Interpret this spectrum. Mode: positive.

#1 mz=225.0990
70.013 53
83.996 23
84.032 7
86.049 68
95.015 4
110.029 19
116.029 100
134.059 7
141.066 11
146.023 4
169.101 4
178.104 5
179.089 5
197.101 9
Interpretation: Ion formula probably C9H13N4O3+. The call may need more than this one scan. Much of the strong signal is not assigned to this ion. It comes off at 1.3 min.

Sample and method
Sample origin: Xenorhabdus hominickii
MS platform: impact HD
Medium: DSMZ medium 535
Extract: methanol
Strain: DSM 17903
Setting: growth temperature 30 C
Data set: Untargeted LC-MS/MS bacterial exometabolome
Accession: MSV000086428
